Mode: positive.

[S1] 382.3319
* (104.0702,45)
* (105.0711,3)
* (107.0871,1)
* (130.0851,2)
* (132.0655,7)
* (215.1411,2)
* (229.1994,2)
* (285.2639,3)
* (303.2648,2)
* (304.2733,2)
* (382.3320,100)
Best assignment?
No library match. Tentative formulas, best first: C23H44NO3+ 0.54. Top candidate: [M+H]+ of C23H43NO3. If C23H44NO3+: peaks explained: 132.0655 C5H10NO3+, 104.0702 C4H10NO2+. Retention time: 6.6 min.

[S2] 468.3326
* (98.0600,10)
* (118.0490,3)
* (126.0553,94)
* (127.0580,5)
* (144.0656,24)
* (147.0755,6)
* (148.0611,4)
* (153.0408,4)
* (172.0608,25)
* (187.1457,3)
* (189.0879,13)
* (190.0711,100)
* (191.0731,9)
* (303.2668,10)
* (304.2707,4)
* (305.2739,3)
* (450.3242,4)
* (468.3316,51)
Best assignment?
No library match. No confident formula. Fragments with one fitting formula: 147.0755 C5H11N2O3+, 144.0656 C6H10NO3+, 126.0553 C6H8NO2+, 98.0600 C5H8NO+. Retention time: 6.7 min.

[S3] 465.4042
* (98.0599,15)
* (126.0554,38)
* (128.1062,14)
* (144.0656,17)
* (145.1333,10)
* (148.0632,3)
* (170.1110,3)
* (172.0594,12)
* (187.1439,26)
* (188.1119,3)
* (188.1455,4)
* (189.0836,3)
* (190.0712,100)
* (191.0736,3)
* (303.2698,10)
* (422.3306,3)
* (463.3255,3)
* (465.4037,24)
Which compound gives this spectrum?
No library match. No confident formula. Fragments with one fitting formula: 144.0656 C6H10NO3+, 126.0554 C6H8NO2+, 98.0599 C5H8NO+. Retention time: 6.7 min.

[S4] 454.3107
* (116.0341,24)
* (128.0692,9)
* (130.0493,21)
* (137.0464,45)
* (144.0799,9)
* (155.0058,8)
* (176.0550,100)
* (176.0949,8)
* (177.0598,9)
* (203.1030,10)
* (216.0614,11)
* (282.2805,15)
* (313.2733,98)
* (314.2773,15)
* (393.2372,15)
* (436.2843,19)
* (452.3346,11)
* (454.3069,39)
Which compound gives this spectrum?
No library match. No confident formula. Fragments with one fitting formula: 144.0799 C10H10N+, 130.0493 C5H8NO3+, 116.0341 C4H6NO3+. Retention time: 6.8 min.

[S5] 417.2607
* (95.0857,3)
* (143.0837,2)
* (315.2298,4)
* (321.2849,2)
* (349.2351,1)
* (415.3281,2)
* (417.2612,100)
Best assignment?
Best ion formula, uncertain: C23H38NaO5+. Estimated probability 0.83. Retention time: 6.8 min.
Assigned peaks: 95.0857: C7H11+; 315.2298: C19H32NaO2+; 349.2351: C19H34NaO4+; 417.2612: C23H38NaO5+ (precursor)

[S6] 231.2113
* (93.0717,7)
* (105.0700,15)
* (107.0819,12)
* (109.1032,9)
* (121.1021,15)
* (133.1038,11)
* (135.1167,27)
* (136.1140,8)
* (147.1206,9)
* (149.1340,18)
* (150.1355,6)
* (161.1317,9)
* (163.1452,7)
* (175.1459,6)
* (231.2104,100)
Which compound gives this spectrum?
Best ion formula, uncertain: C17H27+. This spectrum alone may not be enough to confirm it. Retention time: 6.9 min.

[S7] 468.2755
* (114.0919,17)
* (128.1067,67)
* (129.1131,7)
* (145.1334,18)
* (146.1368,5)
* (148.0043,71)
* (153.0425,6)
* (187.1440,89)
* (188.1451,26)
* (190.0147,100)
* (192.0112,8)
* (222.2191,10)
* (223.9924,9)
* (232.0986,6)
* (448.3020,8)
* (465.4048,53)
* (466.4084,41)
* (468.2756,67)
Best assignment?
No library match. No confident formula. Fragments with one fitting formula: 145.1334 C7H17N2O+, 129.1131 C5H13N4+, 114.0919 C6H12NO+. Retention time: 6.9 min.

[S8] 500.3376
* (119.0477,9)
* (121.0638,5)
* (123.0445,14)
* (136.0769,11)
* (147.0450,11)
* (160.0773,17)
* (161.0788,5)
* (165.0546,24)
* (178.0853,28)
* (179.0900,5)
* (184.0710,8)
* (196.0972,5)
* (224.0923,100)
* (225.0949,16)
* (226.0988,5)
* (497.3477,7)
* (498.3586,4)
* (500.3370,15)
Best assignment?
Best ion formula, uncertain: C30H46NO5+. Estimated probability 0.79. Retention time: 6.9 min.
Assigned peaks: 121.0638: C8H9O+; 123.0445: C7H7O2+; 165.0546: C9H9O3+; 178.0853: C10H12NO2+; 196.0972: C10H14NO3+; 224.0923: C11H14NO4+; 500.3370: C30H46NO5+ (precursor)

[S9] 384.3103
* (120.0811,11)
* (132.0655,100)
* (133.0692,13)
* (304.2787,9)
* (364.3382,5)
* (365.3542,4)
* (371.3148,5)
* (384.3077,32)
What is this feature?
Best ion formula, uncertain: C22H42NO4+. Estimated probability 0.83. Retention time: 7.0 min.
Assigned peaks: 120.0811: C8H10N+; 132.0655: C5H10NO3+; 384.3077: C22H42NO4+ (precursor)

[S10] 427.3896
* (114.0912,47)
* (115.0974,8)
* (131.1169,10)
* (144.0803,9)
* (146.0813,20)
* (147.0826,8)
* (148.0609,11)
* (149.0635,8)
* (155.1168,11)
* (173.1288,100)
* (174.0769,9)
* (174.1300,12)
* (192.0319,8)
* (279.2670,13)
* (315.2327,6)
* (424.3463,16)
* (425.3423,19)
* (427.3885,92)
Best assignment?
Best ion formula, uncertain: C25H51N2O3+. Estimated probability 0.55. Retention time: 7.0 min.
Assigned peaks: 114.0912: C6H12NO+; 131.1169: C6H15N2O+; 144.0803: C10H10N+; 146.0813: C6H12NO3+; 173.1288: C8H17N2O2+; 279.2670: C19H35O+; 427.3885: C25H51N2O3+ (precursor)

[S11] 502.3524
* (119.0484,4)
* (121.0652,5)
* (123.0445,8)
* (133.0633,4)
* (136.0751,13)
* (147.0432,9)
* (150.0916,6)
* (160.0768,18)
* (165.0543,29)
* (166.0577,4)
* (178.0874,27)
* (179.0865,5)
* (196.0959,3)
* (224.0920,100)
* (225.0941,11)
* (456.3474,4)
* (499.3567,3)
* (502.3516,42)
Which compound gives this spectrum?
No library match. No confident formula. Fragments with one fitting formula: 150.0916 C9H12NO+, 123.0445 C7H7O2+, 121.0652 C8H9O+. Retention time: 7.1 min.

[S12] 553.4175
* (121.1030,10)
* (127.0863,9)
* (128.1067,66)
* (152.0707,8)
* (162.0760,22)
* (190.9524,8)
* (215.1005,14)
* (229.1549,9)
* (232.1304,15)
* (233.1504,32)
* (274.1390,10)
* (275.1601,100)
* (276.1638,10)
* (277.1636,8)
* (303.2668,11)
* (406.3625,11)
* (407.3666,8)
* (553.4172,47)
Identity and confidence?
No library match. No confident formula. Fragments with one fitting formula: 152.0707 C8H10NO2+. Retention time: 7.1 min.

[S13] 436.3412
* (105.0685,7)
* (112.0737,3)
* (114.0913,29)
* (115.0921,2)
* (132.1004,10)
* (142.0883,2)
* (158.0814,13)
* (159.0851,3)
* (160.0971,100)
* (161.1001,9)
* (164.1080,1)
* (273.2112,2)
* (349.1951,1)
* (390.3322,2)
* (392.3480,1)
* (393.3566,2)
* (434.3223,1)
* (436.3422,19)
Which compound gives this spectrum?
Best ion formula, uncertain: C24H47NNaO4+. This ion alone may not settle the call. Estimated probability 0.63. Retention time: 7.2 min.
Assigned peaks: 114.0913: C6H12NO+; 158.0814: C7H12NO3+; 160.0971: C7H14NO3+; 436.3422: C24H47NNaO4+ (precursor)

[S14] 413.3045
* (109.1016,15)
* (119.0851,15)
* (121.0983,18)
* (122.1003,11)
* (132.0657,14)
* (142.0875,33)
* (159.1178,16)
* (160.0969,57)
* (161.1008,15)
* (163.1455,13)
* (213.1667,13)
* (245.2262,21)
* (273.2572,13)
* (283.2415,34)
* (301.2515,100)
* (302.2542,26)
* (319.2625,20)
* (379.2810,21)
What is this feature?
Likely formula C27H40O3 ([M+H]+, ion C27H41O3+). Retention time: 7.2 min.

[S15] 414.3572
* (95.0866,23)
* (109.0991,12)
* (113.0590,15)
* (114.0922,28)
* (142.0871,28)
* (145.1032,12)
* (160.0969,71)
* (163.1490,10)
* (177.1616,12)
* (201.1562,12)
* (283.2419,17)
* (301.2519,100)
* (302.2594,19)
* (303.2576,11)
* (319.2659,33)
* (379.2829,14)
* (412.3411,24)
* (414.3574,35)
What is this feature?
Best ion formula, uncertain: C24H48NO4+. Estimated probability 0.76. Retention time: 7.3 min.
Assigned peaks: 113.0590: C6H9O2+; 114.0922: C6H12NO+; 142.0871: C7H12NO2+; 160.0969: C7H14NO3+; 163.1490: C12H19+; 283.2419: C21H31+; 301.2519: C21H33O+; 302.2594: C21H34O+•; 414.3574: C24H48NO4+ (precursor)

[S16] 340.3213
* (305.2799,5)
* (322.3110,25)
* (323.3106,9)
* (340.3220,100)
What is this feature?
Best ion formula, uncertain: C21H42NO2+. This ion alone may not settle the call. Estimated probability 0.60. Retention time: 7.3 min.
Assigned peaks: 322.3110: C21H40NO+; 340.3220: C21H42NO2+ (precursor)

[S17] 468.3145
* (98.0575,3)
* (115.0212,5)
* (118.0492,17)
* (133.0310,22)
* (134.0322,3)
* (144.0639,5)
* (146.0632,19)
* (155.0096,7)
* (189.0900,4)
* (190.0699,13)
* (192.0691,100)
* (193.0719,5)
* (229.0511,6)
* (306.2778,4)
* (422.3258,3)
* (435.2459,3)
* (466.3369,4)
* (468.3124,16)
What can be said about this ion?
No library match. Tentative formulas, best first: C26H46NO4S+ 0.63. Top candidate: [M+H]+ of C26H45NO4S. If C26H46NO4S+: fragment formulas: 192.0691 C7H14NO3S+, 146.0632 C6H12NOS+, 133.0310 C5H9O2S+, 118.0492 C4H8NO3+, 115.0212 C5H7OS+. Retention time: 7.3 min.

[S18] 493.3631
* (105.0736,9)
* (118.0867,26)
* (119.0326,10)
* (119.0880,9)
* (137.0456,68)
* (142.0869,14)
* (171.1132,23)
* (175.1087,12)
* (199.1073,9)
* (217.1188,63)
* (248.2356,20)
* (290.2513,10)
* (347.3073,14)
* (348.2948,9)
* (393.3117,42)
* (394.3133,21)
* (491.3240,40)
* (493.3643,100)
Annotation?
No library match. No confident formula. Fragments with one fitting formula: 142.0869 C7H12NO2+, 118.0867 C5H12NO2+. Retention time: 7.3 min.

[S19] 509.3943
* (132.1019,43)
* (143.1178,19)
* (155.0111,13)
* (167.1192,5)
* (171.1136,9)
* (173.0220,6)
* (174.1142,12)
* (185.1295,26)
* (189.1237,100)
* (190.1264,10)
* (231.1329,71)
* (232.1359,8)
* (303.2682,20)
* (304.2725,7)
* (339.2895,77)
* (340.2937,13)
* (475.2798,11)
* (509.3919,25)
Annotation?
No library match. No confident formula. Fragments with one fitting formula: 143.1178 C7H15N2O+, 132.1019 C6H14NO2+. Retention time: 7.4 min.

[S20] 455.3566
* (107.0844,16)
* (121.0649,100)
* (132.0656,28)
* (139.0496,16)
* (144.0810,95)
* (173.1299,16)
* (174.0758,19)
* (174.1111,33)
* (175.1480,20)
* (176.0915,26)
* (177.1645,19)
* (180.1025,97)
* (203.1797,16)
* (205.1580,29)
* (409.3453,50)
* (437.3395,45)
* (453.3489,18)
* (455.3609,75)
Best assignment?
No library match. No confident formula. Fragments with one fitting formula: 144.0810 C10H10N+, 139.0496 C6H7N2O2+, 132.0656 C5H10NO3+, 121.0649 C8H9O+. Retention time: 7.4 min.

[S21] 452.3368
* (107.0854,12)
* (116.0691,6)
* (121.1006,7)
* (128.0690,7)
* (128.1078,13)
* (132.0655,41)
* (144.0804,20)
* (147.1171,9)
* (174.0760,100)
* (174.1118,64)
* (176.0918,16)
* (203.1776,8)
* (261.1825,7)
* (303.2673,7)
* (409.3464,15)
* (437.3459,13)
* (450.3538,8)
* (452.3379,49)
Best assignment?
Best ion formula, uncertain: C26H46NO5+. Estimated probability 0.66. Retention time: 7.4 min.
Assigned peaks: 107.0854: C8H11+; 121.1006: C9H13+; 128.1078: C7H14NO+; 132.0655: C5H10NO3+; 144.0804: C10H10N+; 147.1171: C11H15+; 174.0760: C7H12NO4+; 174.1118: C8H16NO3+; 176.0918: C7H14NO4+; 303.2673: C21H35O+; 452.3379: C26H46NO5+ (precursor)

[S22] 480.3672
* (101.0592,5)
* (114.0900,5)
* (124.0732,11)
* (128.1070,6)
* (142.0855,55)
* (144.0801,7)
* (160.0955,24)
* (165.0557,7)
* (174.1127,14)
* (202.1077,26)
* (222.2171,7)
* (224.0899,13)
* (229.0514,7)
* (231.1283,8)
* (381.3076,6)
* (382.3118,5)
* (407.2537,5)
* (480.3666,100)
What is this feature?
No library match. No confident formula. Fragments with one fitting formula: 174.1127 C8H16NO3+, 144.0801 C10H10N+, 128.1070 C7H14NO+. Retention time: 7.4 min.

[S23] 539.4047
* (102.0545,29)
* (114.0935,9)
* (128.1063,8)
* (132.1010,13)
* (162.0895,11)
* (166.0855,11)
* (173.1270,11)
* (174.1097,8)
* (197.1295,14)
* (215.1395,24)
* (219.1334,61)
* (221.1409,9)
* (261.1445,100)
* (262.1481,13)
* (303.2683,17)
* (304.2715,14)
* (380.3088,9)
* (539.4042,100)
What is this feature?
Best ion formula, uncertain: C30H55N2O6+. Estimated probability 0.80. Retention time: 7.4 min.
Assigned peaks: 102.0545: C4H8NO2+; 128.1063: C7H14NO+; 132.1010: C6H14NO2+; 166.0855: C9H12NO2+; 215.1395: C10H19N2O3+; 219.1334: C9H19N2O4+; 261.1445: C11H21N2O5+; 303.2683: C21H35O+; 539.4042: C30H55N2O6+ (precursor)

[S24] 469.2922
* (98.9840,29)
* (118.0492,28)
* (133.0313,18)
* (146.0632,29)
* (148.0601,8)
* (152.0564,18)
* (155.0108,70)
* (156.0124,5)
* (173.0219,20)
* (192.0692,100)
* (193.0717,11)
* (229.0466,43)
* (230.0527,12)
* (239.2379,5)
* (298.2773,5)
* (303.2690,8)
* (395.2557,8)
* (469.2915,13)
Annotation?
A weak lead: LPG O-16:1, C22H45O8P, [M+H]+. Estimated probability 0.56. Retention time: 7.4 min.
Assigned peaks: 98.9840: H4O4P+; 155.0108: C3H8O5P+; 229.0466: C6H14O7P+; 239.2379: C16H31O+; 303.2690: C21H35O+; 395.2557: C19H40O6P+; 469.2915: C22H46O8P+ (precursor)

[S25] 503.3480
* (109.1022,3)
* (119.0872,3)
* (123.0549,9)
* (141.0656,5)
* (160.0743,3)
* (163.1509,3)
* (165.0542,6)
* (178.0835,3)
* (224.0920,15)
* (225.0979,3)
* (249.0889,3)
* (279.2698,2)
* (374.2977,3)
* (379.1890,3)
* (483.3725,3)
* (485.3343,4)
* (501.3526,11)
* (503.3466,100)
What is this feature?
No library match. No confident formula. Fragments with one fitting formula: 141.0656 C6H9N2O2+. Retention time: 7.5 min.

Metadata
Organism or sample type: Homo sapiens
Mass spectrometer: maXis
Study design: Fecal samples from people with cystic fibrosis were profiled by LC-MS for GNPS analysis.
Material: feces
Clinical group: cystic fibrosis
Title: CF Fecal study
Accession: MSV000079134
